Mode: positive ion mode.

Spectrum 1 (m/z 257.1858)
96.0808:50 (C6H10N+); 127.0754:83 (C7H11O2+); 136.9618:53; 155.0700:403 (C8H11O3+); 212.1281:999 (C11H18NO3+ (loss of C2H7N)); 214.2382:49; 227.1888:58; 231.8803:61; 257.1859:796 (C13H25N2O3+ precursor)
Call: Likely formula C13H24N2O3 ([M+H]+, ion C13H25N2O3+). Retention time: 890 s.

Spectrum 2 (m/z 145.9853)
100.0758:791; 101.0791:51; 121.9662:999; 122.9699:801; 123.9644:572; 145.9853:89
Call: Likely inorganic or metal-containing ion. Retention time: 888 s.

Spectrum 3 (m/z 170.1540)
111.1169:119 (C8H15+ (loss of C2H5NO)); 128.1434:999 (C8H18N+ (loss of C2H2O)); 170.1541:422 (C10H20NO+ precursor)
Call: Likely formula C10H19NO ([M+H]+, ion C10H20NO+). Retention time: 886 s.

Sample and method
Organism or sample type: Ampelomyces
Mass spectrometer: Q Exactive
Material: fungal Filtrate
Extract: methanol-water (1:1)
Method: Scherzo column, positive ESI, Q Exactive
Title: Tomato Endophyte Positive Mode
Accession: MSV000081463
